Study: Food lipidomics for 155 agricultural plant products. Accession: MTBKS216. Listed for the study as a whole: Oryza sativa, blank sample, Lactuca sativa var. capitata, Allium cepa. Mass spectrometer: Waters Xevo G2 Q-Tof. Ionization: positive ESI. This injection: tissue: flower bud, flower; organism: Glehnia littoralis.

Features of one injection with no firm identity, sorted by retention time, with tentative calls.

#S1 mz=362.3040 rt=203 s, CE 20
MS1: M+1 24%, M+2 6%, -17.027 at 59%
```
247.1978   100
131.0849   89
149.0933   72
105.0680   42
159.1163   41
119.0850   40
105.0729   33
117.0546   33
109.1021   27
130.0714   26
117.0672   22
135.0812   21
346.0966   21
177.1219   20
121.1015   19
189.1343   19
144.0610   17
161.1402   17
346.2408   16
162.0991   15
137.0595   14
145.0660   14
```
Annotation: Ion formula probably C23H40NO2+. Much of the strong signal is not assigned to this ion.

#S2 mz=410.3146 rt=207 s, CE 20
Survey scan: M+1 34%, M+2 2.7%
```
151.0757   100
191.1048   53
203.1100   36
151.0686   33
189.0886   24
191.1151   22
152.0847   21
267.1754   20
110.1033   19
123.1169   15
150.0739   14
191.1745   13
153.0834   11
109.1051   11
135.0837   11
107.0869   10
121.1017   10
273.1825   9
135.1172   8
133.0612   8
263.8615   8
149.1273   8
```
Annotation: Low-mass fragments fit 121.1017 C9H13+, 107.0869 C8H11+. No formula scored well. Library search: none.

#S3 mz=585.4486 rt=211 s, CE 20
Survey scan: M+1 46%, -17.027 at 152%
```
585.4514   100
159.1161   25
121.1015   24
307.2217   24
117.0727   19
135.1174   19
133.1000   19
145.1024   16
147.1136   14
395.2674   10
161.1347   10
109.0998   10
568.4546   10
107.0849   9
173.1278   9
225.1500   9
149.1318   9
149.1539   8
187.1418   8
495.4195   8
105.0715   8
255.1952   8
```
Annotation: Composition C37H61O5+; not identified further. This scan alone may not settle the call.

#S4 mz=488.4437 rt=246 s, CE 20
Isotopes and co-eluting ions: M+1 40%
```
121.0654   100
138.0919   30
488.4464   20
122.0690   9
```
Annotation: Tentatively N-Tetracosanoyltyramine, CCCCCCCCCCCCCCCCCCCCCCCC(=O)NCCc1ccc(O)cc1 or a related isomer (C32H57NO2, [M+H]+). (p = 0.68).
Peak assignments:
  m/z 488.4464 C32H58NO2+ (precursor)
  m/z 138.0919 C8H12NO+
  m/z 121.0654 C8H9O+
Structure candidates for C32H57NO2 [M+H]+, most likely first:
  N-Tetracosanoyltyramine, CCCCCCCCCCCCCCCCCCCCCCCC(=O)NCCc1ccc(O)cc1 (0.68)
  something else (0.32)

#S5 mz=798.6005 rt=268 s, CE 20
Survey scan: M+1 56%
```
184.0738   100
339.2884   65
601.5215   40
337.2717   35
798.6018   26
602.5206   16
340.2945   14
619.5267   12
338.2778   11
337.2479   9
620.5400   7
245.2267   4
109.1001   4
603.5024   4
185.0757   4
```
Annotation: Ion formula probably C45H85NO8P+. Likely class: Glycerophospholipids. This scan alone may not settle the call. (p = 0.85).
Peak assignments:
  m/z 798.6018 C45H85NO8P+ (precursor)
  m/z 619.5267 C39H72O3P+
  m/z 602.5206 C38H68NO4+
  m/z 601.5215 C39H69O4+
  m/z 339.2884 C21H39O3+
  m/z 245.2267 C18H29+
  m/z 184.0738 C5H15NO4P+

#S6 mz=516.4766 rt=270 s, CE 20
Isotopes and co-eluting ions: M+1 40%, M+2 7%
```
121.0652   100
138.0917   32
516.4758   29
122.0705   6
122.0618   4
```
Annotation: Tentatively N-[2-(4-hydroxyphenyl)ethyl]hexacosanamide, CCCCCCCCCCCCCCCCCCCCCCCCCC(=O)NCCc1ccc(O)cc1 or a related isomer (C34H61NO2, [M+H]+). Likely class: Phenols. (p = 0.57).
Peak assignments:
  m/z 516.4758 C34H62NO2+ (precursor)
  m/z 138.0917 C8H12NO+
  m/z 122.0618 C7H8NO+
  m/z 121.0652 C8H9O+
Structure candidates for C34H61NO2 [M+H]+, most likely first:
  N-[2-(4-hydroxyphenyl)ethyl]hexacosanamide, CCCCCCCCCCCCCCCCCCCCCCCCCC(=O)NCCc1ccc(O)cc1 (0.57)
  something else (0.43)

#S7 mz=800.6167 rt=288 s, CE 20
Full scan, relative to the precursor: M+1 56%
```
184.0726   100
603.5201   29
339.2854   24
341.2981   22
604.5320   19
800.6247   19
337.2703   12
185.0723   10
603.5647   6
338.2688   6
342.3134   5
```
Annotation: Ion formula probably C45H87NO8P+. Likely class: Glycerophospholipids. (p = 0.83).
Peak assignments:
  m/z 800.6247 C45H87NO8P+ (precursor)
  m/z 604.5320 C38H70NO4+
  m/z 338.2688 C20H36NO3+
  m/z 184.0726 C5H15NO4P+

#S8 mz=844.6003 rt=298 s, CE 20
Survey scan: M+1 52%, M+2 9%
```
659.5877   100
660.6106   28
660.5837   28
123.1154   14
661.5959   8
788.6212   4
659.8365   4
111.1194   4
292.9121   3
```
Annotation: C46H87NO10P+; most likely C46H86NO10P as [M+H]+. No structure assigned. This scan alone may not settle the call. (p = 0.86).
Peak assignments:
  m/z 660.6106 C39H83NO4P+

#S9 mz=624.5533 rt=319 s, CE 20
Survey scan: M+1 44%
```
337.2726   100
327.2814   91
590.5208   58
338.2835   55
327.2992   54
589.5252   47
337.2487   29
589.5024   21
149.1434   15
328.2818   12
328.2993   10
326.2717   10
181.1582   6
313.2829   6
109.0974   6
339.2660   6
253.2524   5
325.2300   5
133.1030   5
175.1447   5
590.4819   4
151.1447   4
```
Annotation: Ion formula probably C38H74NO5+. Likely class: Glycerolipids. (p = 0.80).
Peak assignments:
  m/z 590.5208 C37H68NO4+
  m/z 589.5252 C38H69O4+
  m/z 337.2726 C21H37O3+
  m/z 326.2717 C19H36NO3+
  m/z 253.2524 C17H33O+
  m/z 181.1582 C12H21O+
  m/z 133.1030 C10H13+

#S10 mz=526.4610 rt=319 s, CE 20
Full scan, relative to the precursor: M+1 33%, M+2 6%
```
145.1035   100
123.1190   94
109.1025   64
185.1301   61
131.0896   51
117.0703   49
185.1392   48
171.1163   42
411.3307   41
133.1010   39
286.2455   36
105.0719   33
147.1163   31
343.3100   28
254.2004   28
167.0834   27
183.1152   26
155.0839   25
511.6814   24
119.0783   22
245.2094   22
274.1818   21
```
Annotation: Low-mass fragments fit 123.1190 C9H15+, 109.1025 C8H13+. No formula scored well. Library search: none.

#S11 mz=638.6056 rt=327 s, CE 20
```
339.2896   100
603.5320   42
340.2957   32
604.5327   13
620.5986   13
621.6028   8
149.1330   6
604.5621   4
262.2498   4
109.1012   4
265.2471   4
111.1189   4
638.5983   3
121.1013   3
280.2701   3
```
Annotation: Ion formula probably C40H80NO4+.
Peak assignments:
  m/z 620.5986 C40H78NO3+
  m/z 339.2896 C21H39O3+
  m/z 149.1330 C11H17+
  m/z 109.1012 C8H13+

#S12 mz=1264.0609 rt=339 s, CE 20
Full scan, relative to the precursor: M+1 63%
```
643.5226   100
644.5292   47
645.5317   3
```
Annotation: Composition C78H144NaO10+; not identified further. This ion alone may not settle the call. Much of the strong signal is not assigned to this ion.

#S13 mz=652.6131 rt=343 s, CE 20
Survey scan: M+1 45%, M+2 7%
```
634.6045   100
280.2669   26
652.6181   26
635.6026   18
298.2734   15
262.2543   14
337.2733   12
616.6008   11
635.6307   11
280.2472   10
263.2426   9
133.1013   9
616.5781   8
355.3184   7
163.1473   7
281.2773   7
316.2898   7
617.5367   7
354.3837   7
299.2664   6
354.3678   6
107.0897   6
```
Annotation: Neutral losses: H2O to 634.6045, 2 H2O to 616.6008. No formula scored well. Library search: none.

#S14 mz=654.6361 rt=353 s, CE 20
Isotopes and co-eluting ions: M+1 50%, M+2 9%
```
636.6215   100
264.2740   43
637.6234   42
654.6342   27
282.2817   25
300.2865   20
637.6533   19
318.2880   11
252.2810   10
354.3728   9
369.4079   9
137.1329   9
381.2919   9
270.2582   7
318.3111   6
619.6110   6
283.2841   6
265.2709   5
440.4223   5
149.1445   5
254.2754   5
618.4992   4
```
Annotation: Composition C41H84NO4+; not identified further. This scan alone may not settle the call.

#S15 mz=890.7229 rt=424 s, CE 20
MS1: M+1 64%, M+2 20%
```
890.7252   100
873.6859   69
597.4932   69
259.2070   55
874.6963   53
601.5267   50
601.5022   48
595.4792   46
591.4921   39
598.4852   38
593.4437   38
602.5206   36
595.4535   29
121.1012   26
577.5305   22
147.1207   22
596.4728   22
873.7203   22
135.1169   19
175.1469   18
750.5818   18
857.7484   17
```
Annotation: Ion formula probably C57H96NO6+. (p = 0.80).
Peak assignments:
  m/z 890.7252 C57H96NO6+ (precursor)
  m/z 874.6963 C56H92NO6+
  m/z 602.5206 C38H68NO4+
  m/z 601.5267 C39H69O4+
  m/z 601.5022 C42H65O2+
  m/z 598.4852 C38H64NO4+
  m/z 597.4932 C39H65O4+
  m/z 596.4728 C38H62NO4+
  m/z 595.4792 C39H63O4+
  m/z 259.2070 C18H27O+
  m/z 135.1169 C10H15+
  m/z 121.1012 C9H13+

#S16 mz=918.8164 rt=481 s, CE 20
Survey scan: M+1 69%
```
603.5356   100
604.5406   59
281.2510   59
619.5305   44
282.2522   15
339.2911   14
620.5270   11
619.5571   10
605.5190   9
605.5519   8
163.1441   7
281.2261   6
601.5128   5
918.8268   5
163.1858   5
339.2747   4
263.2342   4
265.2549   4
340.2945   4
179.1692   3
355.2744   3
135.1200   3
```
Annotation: Ion formula probably C57H108NO7+.
Peak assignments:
  m/z 918.8268 C57H108NO7+ (precursor)
  m/z 620.5270 C38H70NO5+
  m/z 619.5571 C36H75O7+
  m/z 619.5305 C39H71O5+
  m/z 605.5519 C39H73O4+
  m/z 605.5190 C38H69O5+
  m/z 603.5356 C39H71O4+
  m/z 339.2911 C21H39O3+
  m/z 281.2510 C18H33O2+
  m/z 281.2261 C21H29+
  m/z 265.2549 C18H33O+

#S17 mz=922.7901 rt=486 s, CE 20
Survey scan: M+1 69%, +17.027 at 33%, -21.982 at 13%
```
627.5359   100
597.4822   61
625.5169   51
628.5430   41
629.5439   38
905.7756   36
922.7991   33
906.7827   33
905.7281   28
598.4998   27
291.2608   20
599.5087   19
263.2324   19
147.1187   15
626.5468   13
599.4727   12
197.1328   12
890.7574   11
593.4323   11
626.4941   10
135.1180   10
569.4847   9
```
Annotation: Ion formula probably C59H104NO6+. (p = 0.77).
Peak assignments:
  m/z 922.7991 C59H104NO6+ (precursor)
  m/z 890.7574 C58H100NO5+
  m/z 627.5359 C41H71O4+
  m/z 625.5169 C41H69O4+
  m/z 599.5087 C39H67O4+
  m/z 599.4727 C38H63O5+
  m/z 569.4847 C34H65O6+
  m/z 197.1328 C15H17+
  m/z 147.1187 C11H15+
  m/z 135.1180 C10H15+

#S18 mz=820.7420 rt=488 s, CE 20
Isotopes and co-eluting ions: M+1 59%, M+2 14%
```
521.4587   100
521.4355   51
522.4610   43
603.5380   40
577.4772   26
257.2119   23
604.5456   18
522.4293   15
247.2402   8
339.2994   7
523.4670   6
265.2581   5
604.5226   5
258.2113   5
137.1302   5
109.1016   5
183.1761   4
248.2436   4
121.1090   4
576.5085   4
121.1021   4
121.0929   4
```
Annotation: Ion formula probably C51H98NO6+. (p = 0.74).
Peak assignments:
  m/z 603.5380 C39H71O4+
  m/z 521.4587 C33H61O4+
  m/z 257.2119 C15H29O3+
  m/z 183.1761 C12H23O+
  m/z 109.1016 C8H13+

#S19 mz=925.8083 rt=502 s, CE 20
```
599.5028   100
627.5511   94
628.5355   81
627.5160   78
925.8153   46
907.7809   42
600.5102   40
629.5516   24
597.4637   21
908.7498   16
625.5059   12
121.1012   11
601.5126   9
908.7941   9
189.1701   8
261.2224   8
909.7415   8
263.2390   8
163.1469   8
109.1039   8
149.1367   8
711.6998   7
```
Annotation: Ion formula probably C59H106NO6+. Likely class: Glycerolipids. What was isolated is the M+1 isotope of that ion. (p = 0.85)

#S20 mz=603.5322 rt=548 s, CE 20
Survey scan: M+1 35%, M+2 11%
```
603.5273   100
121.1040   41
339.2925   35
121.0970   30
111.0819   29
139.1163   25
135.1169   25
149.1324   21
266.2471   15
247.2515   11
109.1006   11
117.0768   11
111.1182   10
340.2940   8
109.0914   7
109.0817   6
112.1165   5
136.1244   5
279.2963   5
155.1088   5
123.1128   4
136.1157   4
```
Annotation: Low-mass fragments fit 155.1088 C9H15O2+, 121.0970 C4H13N2O2+, 111.1182 C8H15+. No formula scored well. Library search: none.

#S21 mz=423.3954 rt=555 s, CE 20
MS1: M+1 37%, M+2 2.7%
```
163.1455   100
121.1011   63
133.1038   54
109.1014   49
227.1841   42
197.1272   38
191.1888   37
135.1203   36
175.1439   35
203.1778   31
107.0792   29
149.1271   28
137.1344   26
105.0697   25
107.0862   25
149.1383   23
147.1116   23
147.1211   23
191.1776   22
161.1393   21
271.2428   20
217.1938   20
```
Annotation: Composition C31H51+; not identified further. May be an in-source fragment. Much of the strong signal is not assigned to this ion.

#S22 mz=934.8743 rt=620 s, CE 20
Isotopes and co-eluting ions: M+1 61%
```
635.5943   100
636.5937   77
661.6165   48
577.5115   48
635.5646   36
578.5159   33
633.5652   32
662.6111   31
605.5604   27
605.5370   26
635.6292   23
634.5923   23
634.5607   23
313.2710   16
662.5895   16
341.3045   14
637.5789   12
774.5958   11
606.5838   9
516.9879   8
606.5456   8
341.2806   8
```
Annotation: Composition C59H116NO6+; not identified further. Likely class: Glycerolipids. (p = 0.94).
Peak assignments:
  m/z 662.6111 C42H80NO4+
  m/z 661.6165 C43H81O4+
  m/z 637.5789 C40H77O5+
  m/z 636.5937 C40H78NO4+
  m/z 635.5646 C40H75O5+
  m/z 606.5838 C39H76NO3+
  m/z 606.5456 C38H72NO4+
  m/z 578.5159 C36H68NO4+
  m/z 341.3045 C21H41O3+
